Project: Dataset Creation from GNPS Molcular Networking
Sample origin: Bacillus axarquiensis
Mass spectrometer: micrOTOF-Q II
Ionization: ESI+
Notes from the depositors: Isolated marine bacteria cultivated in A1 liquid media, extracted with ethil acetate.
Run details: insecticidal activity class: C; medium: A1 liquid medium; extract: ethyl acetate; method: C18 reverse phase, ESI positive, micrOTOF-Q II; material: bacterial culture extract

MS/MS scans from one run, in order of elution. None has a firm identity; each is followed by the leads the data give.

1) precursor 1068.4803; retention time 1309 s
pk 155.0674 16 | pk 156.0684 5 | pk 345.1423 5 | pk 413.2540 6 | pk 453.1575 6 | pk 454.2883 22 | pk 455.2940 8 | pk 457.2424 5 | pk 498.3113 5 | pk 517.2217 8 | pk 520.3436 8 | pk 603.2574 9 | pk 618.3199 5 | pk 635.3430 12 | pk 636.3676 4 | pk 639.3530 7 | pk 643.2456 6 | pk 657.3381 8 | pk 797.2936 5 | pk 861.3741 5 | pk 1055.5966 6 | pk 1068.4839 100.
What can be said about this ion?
Tentative composition C48H78NO25+. Another ion of the same compound would help confirm this.
Peak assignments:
  1068.4839 C48H78NO25+ (precursor)
  797.2936 C30H53O24+
  657.3381 C33H53O13+
  643.2456 C26H43O18+
  639.3530 C30H55O14+
  636.3676 C34H54NO10+
  618.3199 C33H48NO10+
  603.2574 C28H43O14+
  498.3113 C37H40N+
  457.2424 C23H37O9+

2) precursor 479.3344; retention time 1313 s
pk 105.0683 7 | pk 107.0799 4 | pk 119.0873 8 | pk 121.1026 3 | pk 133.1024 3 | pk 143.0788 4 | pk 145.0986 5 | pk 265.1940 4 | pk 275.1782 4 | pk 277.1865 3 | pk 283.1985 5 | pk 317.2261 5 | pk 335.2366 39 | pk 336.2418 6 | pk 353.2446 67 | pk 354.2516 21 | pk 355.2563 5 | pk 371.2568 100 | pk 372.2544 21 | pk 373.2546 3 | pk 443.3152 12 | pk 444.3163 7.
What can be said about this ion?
Ion C28H47O6+, likely [M+H]+ of C28H46O6; structure open. Much of the strong signal is not assigned to this ion.

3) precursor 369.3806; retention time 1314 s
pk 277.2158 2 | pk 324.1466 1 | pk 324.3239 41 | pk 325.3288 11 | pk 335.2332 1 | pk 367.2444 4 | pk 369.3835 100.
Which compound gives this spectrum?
Tentative composition C23H49N2O+.
Peak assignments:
  369.3835 C23H49N2O+ (precursor)
  324.3239 C21H42NO+
Possible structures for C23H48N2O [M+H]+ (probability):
  Stearamidopropyl dimethylamine, CCCCCCCCCCCCCCCCCC(=O)NCCCN(C)C, p=38%
  N-[3-(dimethylamino)propyl]-16-methylheptadecanamide, CC(C)CCCCCCCCCCCCCCC(=O)NCCCN(C)C, p=5%
  not listed, p=57%

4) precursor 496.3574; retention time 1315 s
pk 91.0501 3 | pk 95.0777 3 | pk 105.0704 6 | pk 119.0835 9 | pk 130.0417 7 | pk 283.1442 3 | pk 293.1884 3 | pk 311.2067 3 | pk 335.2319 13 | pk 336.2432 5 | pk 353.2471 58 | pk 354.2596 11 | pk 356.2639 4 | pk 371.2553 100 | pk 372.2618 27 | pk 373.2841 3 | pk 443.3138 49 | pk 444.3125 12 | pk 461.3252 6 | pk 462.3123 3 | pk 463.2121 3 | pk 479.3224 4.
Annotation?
Ion C28H50NO6+, likely [M+NH4]+ of C28H46O6; structure open. Much of the strong signal is not assigned to this ion.

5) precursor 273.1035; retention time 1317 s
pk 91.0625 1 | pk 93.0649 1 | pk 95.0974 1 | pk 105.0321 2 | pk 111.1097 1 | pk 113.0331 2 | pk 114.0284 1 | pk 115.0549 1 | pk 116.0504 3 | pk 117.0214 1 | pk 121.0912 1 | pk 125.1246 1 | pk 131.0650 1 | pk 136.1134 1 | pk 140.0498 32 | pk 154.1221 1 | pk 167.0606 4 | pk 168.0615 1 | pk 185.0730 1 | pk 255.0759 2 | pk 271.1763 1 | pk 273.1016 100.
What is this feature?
Ion C18H13N2O+, likely [M+H]+ of C18H12N2O; structure open. This scan alone may not settle the call.
Peak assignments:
  273.1016 C18H13N2O+ (precursor)
  167.0606 C11H7N2+
  140.0498 C10H6N+
  116.0504 C8H6N+
  105.0321 C7H5O+

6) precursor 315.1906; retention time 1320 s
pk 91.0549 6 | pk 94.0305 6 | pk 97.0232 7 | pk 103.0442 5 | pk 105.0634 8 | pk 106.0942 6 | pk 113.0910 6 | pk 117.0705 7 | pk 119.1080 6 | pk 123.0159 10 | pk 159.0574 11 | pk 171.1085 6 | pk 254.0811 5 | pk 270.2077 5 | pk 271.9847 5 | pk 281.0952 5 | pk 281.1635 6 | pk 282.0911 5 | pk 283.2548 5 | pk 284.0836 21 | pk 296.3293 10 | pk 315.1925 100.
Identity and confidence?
Tentative composition C20H27O3+. This scan alone may not settle the call.

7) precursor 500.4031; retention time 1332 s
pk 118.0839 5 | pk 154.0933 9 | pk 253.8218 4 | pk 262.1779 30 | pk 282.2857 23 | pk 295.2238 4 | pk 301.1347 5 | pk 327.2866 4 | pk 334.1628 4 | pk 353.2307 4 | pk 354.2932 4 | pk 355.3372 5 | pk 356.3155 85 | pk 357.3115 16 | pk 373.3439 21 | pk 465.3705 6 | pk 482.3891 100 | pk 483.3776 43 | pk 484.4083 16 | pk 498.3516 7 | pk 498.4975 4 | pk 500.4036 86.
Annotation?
Tentative composition C27H54N3O5+.
Peak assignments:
  500.4036 C27H54N3O5+ (precursor)
  483.3776 C27H51N2O5+
  482.3891 C27H52N3O4+
  465.3705 C27H49N2O4+
  356.3155 C21H42NO3+
  355.3372 C26H43+
  327.2866 C20H39O3+
  118.0839 C5H12NO2+

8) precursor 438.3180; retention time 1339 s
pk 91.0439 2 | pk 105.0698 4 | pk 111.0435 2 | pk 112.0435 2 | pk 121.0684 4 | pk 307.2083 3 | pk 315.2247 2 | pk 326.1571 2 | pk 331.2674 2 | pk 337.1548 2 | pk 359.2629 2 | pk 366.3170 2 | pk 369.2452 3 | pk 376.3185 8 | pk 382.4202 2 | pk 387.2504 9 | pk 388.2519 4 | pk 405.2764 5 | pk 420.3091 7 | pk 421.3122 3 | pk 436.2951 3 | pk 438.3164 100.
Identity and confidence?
The ion is C23H45NNaO5+. Another ion of the same compound would help confirm this.

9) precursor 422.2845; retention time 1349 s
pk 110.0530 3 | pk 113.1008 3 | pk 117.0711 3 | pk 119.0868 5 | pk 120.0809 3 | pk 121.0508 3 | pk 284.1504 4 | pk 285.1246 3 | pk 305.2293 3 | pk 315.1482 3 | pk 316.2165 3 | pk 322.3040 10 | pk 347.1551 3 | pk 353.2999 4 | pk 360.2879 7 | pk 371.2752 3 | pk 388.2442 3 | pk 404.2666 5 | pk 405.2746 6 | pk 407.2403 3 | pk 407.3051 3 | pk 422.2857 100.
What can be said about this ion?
Unknown.

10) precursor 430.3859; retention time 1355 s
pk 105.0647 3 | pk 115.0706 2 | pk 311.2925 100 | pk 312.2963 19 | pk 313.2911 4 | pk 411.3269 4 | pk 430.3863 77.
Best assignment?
Candidate ion formulas, none certain: C25H52NO4+ (33% of fragment height).

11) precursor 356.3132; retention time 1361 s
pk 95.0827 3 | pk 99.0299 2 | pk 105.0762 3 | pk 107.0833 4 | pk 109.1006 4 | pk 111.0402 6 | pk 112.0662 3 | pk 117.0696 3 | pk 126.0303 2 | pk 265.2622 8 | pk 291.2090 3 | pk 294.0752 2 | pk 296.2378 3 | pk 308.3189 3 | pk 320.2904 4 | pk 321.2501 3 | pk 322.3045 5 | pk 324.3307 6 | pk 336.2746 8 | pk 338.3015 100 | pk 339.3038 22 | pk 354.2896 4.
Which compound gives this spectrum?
Ion C21H42NO3+, likely [M+H]+ of C21H41NO3; structure open.
Peak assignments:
  338.3015 C21H40NO2+
  320.2904 C21H38NO+
  107.0833 C8H11+

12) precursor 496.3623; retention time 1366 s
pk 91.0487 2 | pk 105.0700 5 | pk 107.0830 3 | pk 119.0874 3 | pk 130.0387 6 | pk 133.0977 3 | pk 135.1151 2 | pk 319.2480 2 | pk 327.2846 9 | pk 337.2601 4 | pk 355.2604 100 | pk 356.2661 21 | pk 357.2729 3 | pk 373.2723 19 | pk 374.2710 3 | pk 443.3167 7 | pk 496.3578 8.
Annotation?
The ion is C28H50NO6+. Much of the strong signal is not assigned to this ion.

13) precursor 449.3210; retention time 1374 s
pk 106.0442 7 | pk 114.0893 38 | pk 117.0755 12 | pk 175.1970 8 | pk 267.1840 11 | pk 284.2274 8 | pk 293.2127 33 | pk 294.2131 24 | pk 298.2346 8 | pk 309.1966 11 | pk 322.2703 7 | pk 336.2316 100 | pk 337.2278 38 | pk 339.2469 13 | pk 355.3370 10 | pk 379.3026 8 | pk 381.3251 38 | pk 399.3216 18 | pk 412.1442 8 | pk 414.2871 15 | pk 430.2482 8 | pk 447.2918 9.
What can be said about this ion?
Mass differences fit H2O + NH3 to 414.2871.

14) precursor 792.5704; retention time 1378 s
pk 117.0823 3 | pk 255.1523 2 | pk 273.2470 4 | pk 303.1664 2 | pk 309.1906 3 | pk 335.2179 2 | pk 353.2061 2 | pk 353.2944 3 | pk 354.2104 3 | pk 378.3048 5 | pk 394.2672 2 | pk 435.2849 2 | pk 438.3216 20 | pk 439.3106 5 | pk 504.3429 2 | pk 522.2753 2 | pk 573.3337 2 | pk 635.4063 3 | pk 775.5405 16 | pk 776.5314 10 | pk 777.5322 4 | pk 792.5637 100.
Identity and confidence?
Mass differences fit NH3 to 775.5405.

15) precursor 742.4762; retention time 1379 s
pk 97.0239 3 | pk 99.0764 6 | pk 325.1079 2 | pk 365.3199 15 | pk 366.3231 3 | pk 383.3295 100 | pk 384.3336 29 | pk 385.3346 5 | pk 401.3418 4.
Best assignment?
Ion C39H68NO12+, likely [M+NH4]+ of C39H64O12; structure open. Class: Steroids and steroid derivatives.
Peak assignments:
  401.3418 C27H45O2+
  383.3295 C27H43O+
  365.3199 C27H41+
Possible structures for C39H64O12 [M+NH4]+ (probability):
  1-Hydroxyvitamin D3 cellobioside, C=C1C(=CC=C2CCCC3(C)C2CCC3C(C)CCCC(C)C)CC(OC2OC(CO)C(OC3OC(CO)C(O)C(O)C3O)C(O)C2O)CC1O, p=24%
  not listed, p=76%

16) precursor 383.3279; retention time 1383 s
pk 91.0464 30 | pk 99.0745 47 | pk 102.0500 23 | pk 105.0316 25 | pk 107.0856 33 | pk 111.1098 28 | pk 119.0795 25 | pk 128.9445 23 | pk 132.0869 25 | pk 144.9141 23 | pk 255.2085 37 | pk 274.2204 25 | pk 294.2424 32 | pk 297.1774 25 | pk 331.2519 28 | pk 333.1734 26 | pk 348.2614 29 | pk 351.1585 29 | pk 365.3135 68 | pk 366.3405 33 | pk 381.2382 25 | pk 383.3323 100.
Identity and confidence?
Tentative composition C27H43O+. This scan alone may not settle the call. Much of the strong signal is not assigned to this ion.

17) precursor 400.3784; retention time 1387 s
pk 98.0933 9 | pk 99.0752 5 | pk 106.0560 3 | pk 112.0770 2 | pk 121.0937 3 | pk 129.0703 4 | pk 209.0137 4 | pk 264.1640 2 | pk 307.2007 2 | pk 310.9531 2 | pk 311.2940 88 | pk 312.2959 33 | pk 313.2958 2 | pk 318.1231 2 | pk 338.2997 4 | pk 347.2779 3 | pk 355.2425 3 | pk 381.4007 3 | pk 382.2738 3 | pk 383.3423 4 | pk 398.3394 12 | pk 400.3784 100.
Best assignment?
Ion C24H50NO3+, likely [M]+ of C24H50NO3; structure open. This scan alone may not settle the call.
Peak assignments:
  400.3784 C24H50NO3+ (precursor)
  311.2940 C20H39O2+
Possible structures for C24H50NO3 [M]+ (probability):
  2-hydroxyethyl-dimethyl-(2-octadecanoyloxyethyl)azanium, CCCCCCCCCCCCCCCCCC(=O)OCC[N+](C)(C)CCO, p=46%
  not listed, p=54%

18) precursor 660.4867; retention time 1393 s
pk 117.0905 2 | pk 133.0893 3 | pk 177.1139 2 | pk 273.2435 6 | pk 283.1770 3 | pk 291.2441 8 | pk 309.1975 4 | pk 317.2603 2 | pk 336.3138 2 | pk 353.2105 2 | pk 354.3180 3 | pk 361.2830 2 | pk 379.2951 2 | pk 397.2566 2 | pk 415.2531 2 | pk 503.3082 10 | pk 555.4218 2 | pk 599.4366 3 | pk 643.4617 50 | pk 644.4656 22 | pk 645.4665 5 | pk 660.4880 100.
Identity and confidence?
[M+NH4]+ of C32H66O12; a weak lead is CCCCCCCCCCOCCOCCOCCOCCOCCOCCOCCOCCOCCOCCOCCO or something close to it. This scan alone may not settle the call.
Peak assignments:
  660.4880 C32H70NO12+ (precursor)
  643.4617 C32H67O12+
  599.4366 C30H63O11+
  503.3082 C22H47O12+
  415.2531 C18H39O10+
Possible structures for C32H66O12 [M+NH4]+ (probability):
  CCCCCCCCCCOCCOCCOCCOCCOCCOCCOCCOCCOCCOCCOCCO, p=53%
  not listed, p=47%

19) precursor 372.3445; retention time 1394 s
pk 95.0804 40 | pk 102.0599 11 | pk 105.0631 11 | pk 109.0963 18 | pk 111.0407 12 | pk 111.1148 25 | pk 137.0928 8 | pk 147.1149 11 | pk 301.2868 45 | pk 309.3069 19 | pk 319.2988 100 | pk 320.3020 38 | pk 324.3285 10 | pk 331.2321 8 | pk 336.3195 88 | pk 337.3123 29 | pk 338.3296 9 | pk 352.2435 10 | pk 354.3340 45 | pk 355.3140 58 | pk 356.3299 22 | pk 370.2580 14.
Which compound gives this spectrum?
The ion is C22H46NO3+.

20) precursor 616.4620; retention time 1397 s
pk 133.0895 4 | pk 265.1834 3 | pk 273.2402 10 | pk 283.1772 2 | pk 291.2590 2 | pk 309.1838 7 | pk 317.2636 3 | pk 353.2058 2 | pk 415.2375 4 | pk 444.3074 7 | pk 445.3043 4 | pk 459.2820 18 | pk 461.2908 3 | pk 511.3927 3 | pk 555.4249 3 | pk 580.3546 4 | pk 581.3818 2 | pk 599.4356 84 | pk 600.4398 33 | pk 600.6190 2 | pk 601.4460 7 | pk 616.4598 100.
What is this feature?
Ion C30H66NO11+, likely [M+NH4]+ of C30H62O11; structure open. This scan alone may not settle the call.
Peak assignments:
  616.4598 C30H66NO11+ (precursor)
  599.4356 C30H63O11+
  459.2820 C20H43O11+
  309.1838 C21H25O2+
  273.2402 C16H33O3+
Possible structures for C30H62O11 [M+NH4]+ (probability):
  CCCCCCCCCCOCCOCCOCCOCCOCCOCCOCCOCCOCCOCCO, p=47%
  not listed, p=53%

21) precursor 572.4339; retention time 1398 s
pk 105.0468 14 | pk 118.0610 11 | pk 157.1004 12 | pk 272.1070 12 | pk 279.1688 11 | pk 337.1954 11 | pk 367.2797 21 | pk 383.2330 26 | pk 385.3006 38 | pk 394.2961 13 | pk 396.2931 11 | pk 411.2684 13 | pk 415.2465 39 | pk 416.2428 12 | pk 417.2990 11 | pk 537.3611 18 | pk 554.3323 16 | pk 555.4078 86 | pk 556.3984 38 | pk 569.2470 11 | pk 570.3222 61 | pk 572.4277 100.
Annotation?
The ion is C28H62NO10+. This scan alone may not settle the call.

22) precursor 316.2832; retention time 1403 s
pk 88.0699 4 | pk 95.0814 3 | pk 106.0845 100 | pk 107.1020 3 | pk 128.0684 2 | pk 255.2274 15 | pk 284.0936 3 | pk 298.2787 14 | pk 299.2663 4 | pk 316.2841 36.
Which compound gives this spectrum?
Ion C18H38NO3+, likely [M+H]+ of C18H37NO3; structure open. This scan alone may not settle the call.
Peak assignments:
  316.2841 C18H38NO3+ (precursor)
  106.0845 C4H12NO2+
Possible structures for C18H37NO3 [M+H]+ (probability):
  N,N-bis(2-hydroxyethyl)tetradecanamide, CCCCCCCCCCCCCC(=O)N(CCO)CCO, p=46%
  not listed, p=54%
